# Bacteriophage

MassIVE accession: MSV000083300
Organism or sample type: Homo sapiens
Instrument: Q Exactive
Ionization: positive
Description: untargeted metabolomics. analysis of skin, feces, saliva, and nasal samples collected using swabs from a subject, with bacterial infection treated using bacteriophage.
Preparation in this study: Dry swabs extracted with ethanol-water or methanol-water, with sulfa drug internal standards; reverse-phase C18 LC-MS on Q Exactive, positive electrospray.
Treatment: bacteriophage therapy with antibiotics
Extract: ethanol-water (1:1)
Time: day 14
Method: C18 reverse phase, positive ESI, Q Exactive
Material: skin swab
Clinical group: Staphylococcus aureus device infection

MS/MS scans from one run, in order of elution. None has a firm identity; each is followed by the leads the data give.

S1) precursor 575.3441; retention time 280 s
strong (>30%): 97.1013 [C7H13+] 125.0962 [C8H13O+] 189.1122 [C9H17O4+] 227.1281 [C12H19O4+] 369.2273 [C20H33O6+] 387.2381 [C20H35O7+]
medium (5-30%): 55.0548 [C4H7+] 67.0547 [C5H7+] 69.0338 [C4H5O+] 79.0546 [C6H7+] 81.0702 [C6H9+] 83.0858 [C6H11+] 107.0856 [C8H11+] 135.0807 [C9H11O+] 143.1069 [C8H15O2+] 153.0913 [C9H13O2+] 171.1017 [C9H15O3+] 245.1384 [C12H21O5+] 397.2214 [C21H33O7+] 415.2348 539.3233 [C29H47O9+ loss of 2 H2O] 557.3325 [C29H49O10+ loss of H2O]
Annotation: Ion formula probably C29H51O11+.

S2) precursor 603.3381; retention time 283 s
strong (>30%): 97.1013 [C7H13+] 125.0962 [C8H13O+] 189.1123 [C9H17O4+] 227.1280 [C12H19O4+] 397.2227 [C21H33O7+] 415.2327 [C21H35O8+]
medium (5-30%): 55.0547 [C4H7+] 67.0547 [C5H7+] 69.0338 [C4H5O+] 79.0545 [C6H7+] 81.0702 [C6H9+] 83.0858 [C6H11+] 93.0700 [C7H9+] 107.0857 [C8H11+] 135.0804 [C9H11O+] 153.0910 [C9H13O2+] 171.1020 [C9H15O3+] 245.1381 [C12H21O5+] 379.2113 [C21H31O6+] 567.3150 [C30H47O10+ loss of 2 H2O]
weak (<5%): 109.1009 [C8H13+] 111.0803 [C7H11O+]
Annotation: Ion formula probably C30H51O12+.

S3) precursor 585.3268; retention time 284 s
strong (>30%): 97.1013 [C7H13+] 125.0962 [C8H13O+] 189.1122 [C9H17O4+] 227.1280 [C12H19O4+] 397.2228 [C21H33O7+]
medium (5-30%): 55.0548 [C4H7+] 67.0547 [C5H7+] 69.0339 [C4H5O+] 69.0703 [C5H9+] 79.0545 [C6H7+] 81.0701 [C6H9+] 83.0858 [C6H11+] 93.0699 [C7H9+] 107.0856 [C8H11+] 109.1011 [C8H13+] 135.0802 [C9H11O+] 143.1065 [C8H15O2+] 153.0912 [C9H13O2+] 171.1017 [C9H15O3+] 245.1385 [C12H21O5+] 379.2131 [C21H31O6+] 585.3309 [C30H49O11+ (precursor)]
Annotation: Ion formula probably C30H49O11+. Confidence 0.88.

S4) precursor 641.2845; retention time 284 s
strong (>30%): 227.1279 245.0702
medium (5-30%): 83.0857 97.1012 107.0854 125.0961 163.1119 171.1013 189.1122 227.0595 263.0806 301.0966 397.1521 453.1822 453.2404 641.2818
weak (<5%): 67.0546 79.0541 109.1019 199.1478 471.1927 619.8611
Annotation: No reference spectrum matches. No formula scored well. Small ions: 163.1119 C11H15O+, 125.0961 C8H13O+, 107.0854 C8H11+, 97.1012 C7H13+, 83.0857 C6H11+.

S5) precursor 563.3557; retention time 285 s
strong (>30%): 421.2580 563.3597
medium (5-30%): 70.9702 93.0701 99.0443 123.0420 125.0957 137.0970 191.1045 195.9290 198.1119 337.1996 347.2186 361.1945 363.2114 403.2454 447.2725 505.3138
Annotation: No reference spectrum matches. No formula scored well. Small ions: 99.0443 C5H7O2+, 93.0701 C7H9+.

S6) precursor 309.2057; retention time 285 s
strong (>30%): 69.0703 [C5H9+] 81.0701 [C6H9+] 93.0699 [C7H9+] 95.0857 [C7H11+] 123.0807 [C8H11O+] 291.1954 [C18H27O3+ loss of H2O] 309.2049 [C18H29O4+ (precursor)]
medium (5-30%): 57.0704 [C4H9+] 67.0546 [C5H7+] 71.0858 [C5H11+] 99.0804 [C6H11O+] 105.0699 [C8H9+] 107.0855 [C8H11+] 109.1012 [C8H13+] 121.1012 [C9H13+] 125.0961 [C8H13O+] 133.1011 [C10H13+] 139.1119 [C9H15O+] 153.0912 [C9H13O2+] 245.1905 [C17H25O+ loss of CH2O2 + H2O] 273.1854 [C18H25O2+ loss of 2 H2O] 291.2319
Annotation: A weak lead: FA 18:4;O2, C18H28O4, [M+H]+. Confidence 0.56.

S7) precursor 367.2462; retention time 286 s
strong (>30%): 151.1123 [C10H15O+] 177.1275 [C12H17O+] 180.9897 275.2016 [C18H27O2+ loss of C3H8O3] 293.2111 [C18H29O3+ loss of C3H6O2] 367.2471 [C21H35O5+ (precursor)]
medium (5-30%): 67.0547 [C5H7+] 71.0859 [C5H11+] 81.0701 [C6H9+] 93.0699 [C7H9+] 95.0856 [C7H11+] 97.1011 [C7H13+] 99.0805 [C6H11O+] 105.0697 [C8H9+] 109.1014 [C8H13+] 125.0962 [C8H13O+] 133.1011 [C10H13+] 145.1014 [C11H13+] 152.9950 159.1170 [C12H15+] 162.9795 189.1127 [C9H17O4+]
Annotation: Ion formula probably C21H35O5+. Confidence 0.54.

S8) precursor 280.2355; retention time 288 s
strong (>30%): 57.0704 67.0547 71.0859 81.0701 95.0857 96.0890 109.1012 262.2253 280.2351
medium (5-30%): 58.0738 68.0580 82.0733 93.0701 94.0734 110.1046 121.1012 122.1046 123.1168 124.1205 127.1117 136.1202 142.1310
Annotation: The ion is C18H31O2+. Class: Fatty Acyls. What was isolated is the M+1 isotope of that ion. Confidence 0.98.

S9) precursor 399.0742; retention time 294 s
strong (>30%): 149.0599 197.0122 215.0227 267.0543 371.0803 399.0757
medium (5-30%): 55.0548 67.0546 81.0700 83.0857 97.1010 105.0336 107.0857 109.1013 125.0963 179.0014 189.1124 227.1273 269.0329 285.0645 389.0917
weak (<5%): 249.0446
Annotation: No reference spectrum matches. Ranked ion formulas (unconfirmed): C17H19O9S+ (97% of fragment height). Top candidate: [M+H]+ of C17H18O9S. Under C17H19O9S+: fragments: 371.0803 C16H19O8S+, 269.0329 C8H13O8S+, 267.0543 C9H15O7S+, 215.0227 C5H11O7S+, 197.0122 C5H9O6S+, 179.0014 C5H7O5S+, 149.0599 C9H9O2+, 125.0963 C8H13O+, 109.1013 C8H13+, 107.0857 C8H11+, 105.0336 C7H5O+, 97.1010 C7H13+, 83.0857 C6H11+, 81.0700 C6H9+, 67.0546 C5H7+, 55.0548 C4H7+. Neutral losses: CO to 371.0803.

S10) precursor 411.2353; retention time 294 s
strong (>30%): 411.2358 [C20H36NaO7+ (precursor)]
medium (5-30%): 57.0704 [C4H9+] 201.1485 [C11H21O3+] 211.0944 [C9H16NaO4+] 267.1207 [C12H20NaO5+]
weak (<5%): 67.0547 [C5H7+] 69.0704 [C5H9+] 81.0701 [C6H9+] 93.0700 [C7H9+] 95.0853 [C7H11+] 97.1009 [C7H13+] 105.0704 [C8H9+] 107.0856 [C8H11+] 109.1011 [C8H13+] 111.0439 [C6H7O2+] 119.0859 [C9H11+] 121.1009 [C9H13+] 125.0963 [C8H13O+] 127.1118 [C8H15O+] 133.0647 [C9H9O+] 135.0811 [C9H11O+] 147.1181
Annotation: Ion formula probably C20H36NaO7+.

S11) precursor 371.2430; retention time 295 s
strong (>30%): 57.0704 [C4H9+] 97.1013 [C7H13+] 125.0962 [C8H13O+] 127.1117 [C8H15O+] 189.1123 [C9H17O4+] 268.2637 371.2428 [C20H35O6+ (precursor)]
medium (5-30%): 55.0548 [C4H7+] 67.0546 [C5H7+] 69.0703 [C5H9+] 79.0545 [C6H7+] 81.0700 [C6H9+] 83.0856 [C6H11+] 85.0285 [C4H5O2+] 107.0855 [C8H11+] 109.1013 [C8H13+] 135.0803 [C9H11O+] 171.1009 [C9H15O3+] 227.1277 [C12H19O4+] 353.1770
weak (<5%): 105.0335 [C7H5O+] 311.1637
Annotation: Ion formula probably C20H35O6+.

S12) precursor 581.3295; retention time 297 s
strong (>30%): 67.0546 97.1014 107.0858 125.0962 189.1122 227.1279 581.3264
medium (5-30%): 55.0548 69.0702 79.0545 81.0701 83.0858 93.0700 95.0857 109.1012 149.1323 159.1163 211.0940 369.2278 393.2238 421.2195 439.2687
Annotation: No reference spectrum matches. Ranked ion formulas (unconfirmed): C26H49N2O12+ (93% of fragment height). Small ions: 149.1323 C11H17+, 125.0962 C8H13O+, 109.1012 C8H13+, 107.0858 C8H11+, 97.1014 C7H13+, 95.0857 C7H11+, 93.0700 C7H9+, 83.0858 C6H11+, 81.0701 C6H9+, 79.0545 C6H7+, 69.0702 C5H9+, 67.0546 C5H7+, 55.0548 C4H7+.

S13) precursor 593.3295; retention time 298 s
strong (>30%): 275.1256 [C14H20NaO4+]
medium (5-30%): 107.0858 [C8H11+] 123.0417 [C5H8NaO2+] 125.0961 [C8H13O+] 151.1114 [C10H15O+] 153.0907 [C9H13O2+] 161.0574 [C8H10NaO2+] 175.0726 [C9H12NaO2+] 203.0690 [C10H12NaO3+] 227.1278 [C12H19O4+] 377.1931 [C19H30NaO6+]
weak (<5%): 59.0495 88.9090 89.9745 103.1046 109.1016 143.1779 177.0893 [C9H14NaO2+] 178.1112 203.0009 533.8273
Annotation: Ion formula probably C30H50NaO10+. This ion alone may not settle the call. Confidence 0.56.

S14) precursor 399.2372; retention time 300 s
strong (>30%): 67.0547 [C5H7+] 97.1013 [C7H13+] 109.1013 [C8H13+] 125.0963 [C8H13O+] 189.1124 [C9H17O4+] 399.2391 [C21H35O7+ (precursor)]
medium (5-30%): 55.0548 [C4H7+] 69.0702 [C5H9+] 79.0543 [C6H7+] 81.0699 [C6H9+] 83.0858 [C6H11+] 95.0855 [C7H11+] 107.0859 [C8H11+] 111.0803 [C7H11O+] 119.0857 [C9H11+] 135.0798 [C9H11O+] 137.0956 [C9H13O+] 143.1066 [C8H15O2+] 155.1071 [C9H15O2+] 171.1020 [C9H15O3+] 173.1173 [C9H17O3+] 227.1276 [C12H19O4+]
Annotation: Ion C21H35O7+, likely [M+H]+ of C21H34O7; structure open. Confidence 0.72.

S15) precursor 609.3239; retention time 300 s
strong (>30%): 97.1012 [C7H13+] 123.0418 [C5H8NaO2+] 125.0962 [C8H13O+] 189.1122 [C9H17O4+] 195.0995 [C9H16NaO3+] 211.0947 [C9H16NaO4+] 227.1281 [C12H19O4+] 421.2147 437.2155 [C21H34NaO8+] 609.3218 [C30H50NaO11+ (precursor)]
medium (5-30%): 55.0548 [C4H7+] 67.0547 [C5H7+] 69.0701 [C5H9+] 81.0702 [C6H9+] 83.0857 [C6H11+] 93.0701 [C7H9+] 95.0857 [C7H11+] 107.0855 [C8H11+] 109.1013 [C8H13+] 149.0575 [C7H10NaO2+] 153.0907 [C9H13O2+] 193.0841 [C9H14NaO3+]
Annotation: Ion formula probably C30H50NaO11+.

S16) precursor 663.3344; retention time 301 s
strong (>30%): 125.0962 [C8H13O+] 249.1102 [C12H18NaO4+] 663.3328 [C33H52NaO12+ (precursor)]
medium (5-30%): 74.0174 97.1011 [C7H13+] 107.0857 [C8H11+] 109.8999 163.1123 [C11H15O+] 189.1118 [C9H17O4+] 211.0932 227.1277 [C12H19O4+] 312.7664 319.2689 426.4609 437.2149 [C21H34NaO8+] 475.2311 [C24H36NaO8+]
Annotation: Ion formula probably C33H52NaO12+. Confidence 0.57.

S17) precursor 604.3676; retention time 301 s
strong (>30%): 97.1012 [C7H13+] 125.0962 [C8H13O+] 189.1126 [C9H17O4+] 227.1279 [C12H19O4+] 399.2391 [C21H35O7+]
medium (5-30%): 55.0549 [C4H7+] 59.0496 [C3H7O+] 67.0546 [C5H7+] 83.0491 [C5H7O+] 83.0857 [C6H11+] 95.0853 [C7H11+] 107.0857 [C8H11+] 109.1014 [C8H13+] 135.0805 [C9H11O+] 153.0907 [C9H13O2+] 171.1022 [C9H15O3+] 173.1178 [C9H17O3+] 381.2277 [C21H33O6+] 397.2224 [C21H33O7+] 415.2322 [C21H35O8+]
weak (<5%): 81.0702 [C6H9+] 564.4510
Annotation: Ion formula probably C30H54NO11+.

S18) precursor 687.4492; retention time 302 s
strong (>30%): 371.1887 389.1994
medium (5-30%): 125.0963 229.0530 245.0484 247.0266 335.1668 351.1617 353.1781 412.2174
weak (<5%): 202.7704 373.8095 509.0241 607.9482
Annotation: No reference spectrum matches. Ranked ion formulas (unconfirmed): C37H67O9S+ (79% of fragment height). Small ions: 125.0963 C8H13O+.

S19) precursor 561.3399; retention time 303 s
strong (>30%): 345.2039 [C17H25N6O2+]
medium (5-30%): 95.0853 [C7H11+] 123.0420 315.1931 [C16H23N6O+] 359.2193 [C18H27N6O2+] 387.2128 [C16H29N5O6+•] 403.2476 [C24H35O5+] 445.2559 [C22H33N6O4+] 561.3376 [C28H45N6O6+ (precursor)]
weak (<5%): 93.0314 93.0700 [C7H9+] 107.0862 125.0966 [C8H13O+] 149.0576 233.1162 235.0948 [C9H11N6O2+] 301.1802 319.1884 [C15H23N6O2+] 327.1907 408.9899 475.3040 [C24H39N6O4+ loss of C4H6O2] 503.2957
Annotation: Ion formula probably C28H45N6O6+. Confidence 0.54.
Structure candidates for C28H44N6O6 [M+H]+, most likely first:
COC(=O)c1cc(N2CCN(C(=O)OC(C)(C)C)C3(CC3)C2)nc(N2CCCN(C(=O)OC(C)(C)C)CC2C)n1, p=0.17
not listed, p=0.83

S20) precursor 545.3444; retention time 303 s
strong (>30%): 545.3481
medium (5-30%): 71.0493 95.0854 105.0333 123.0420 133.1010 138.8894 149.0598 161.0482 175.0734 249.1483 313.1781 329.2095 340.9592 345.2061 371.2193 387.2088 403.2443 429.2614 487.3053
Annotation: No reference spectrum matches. No formula scored well. Small ions: 133.1010 C10H13+, 95.0854 C7H11+, 71.0493 C4H7O+.

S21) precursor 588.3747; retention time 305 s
strong (>30%): 59.0497 [C3H7O+]
medium (5-30%): 55.0549 [C4H7+] 71.0495 [C4H7O+] 81.0701 [C6H9+] 83.0495 [C5H7O+] 85.0650 [C5H9O+] 93.0699 [C7H9+] 97.1014 [C7H13+] 99.0441 [C5H7O2+] 101.0599 [C5H9O2+] 107.0856 [C8H11+] 109.0648 [C7H9O+] 125.0962 [C8H13O+] 143.1066 [C8H15O2+]
weak (<5%): 79.0545 83.0856 91.0546 95.0492 [C6H7O+] 109.1010 117.0693 131.0852 [C10H11+] 149.0963 [C10H13O+]
Annotation: Ion formula probably C30H54NO10+. Confidence 0.51.

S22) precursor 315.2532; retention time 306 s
strong (>30%): 105.0337 [C7H5O+] 187.1117
medium (5-30%): 57.0706 [C4H9+] 69.0706 [C5H9+] 69.0799 81.0701 [C6H9+] 85.0650 [C5H9O+] 95.0491 [C6H7O+] 95.0857 [C7H11+] 99.0807 [C6H11O+] 105.0700 [C8H9+] 107.0857 [C8H11+] 109.1012 [C8H13+] 121.1012 [C9H13+] 125.0967 [C8H13O+] 135.1172 [C10H15+] 147.1166 [C11H15+] 149.0596 157.1003 173.1332 [C13H17+] 269.1925 279.2333
Annotation: Ion formula probably C18H35O4+. Confidence 0.78.
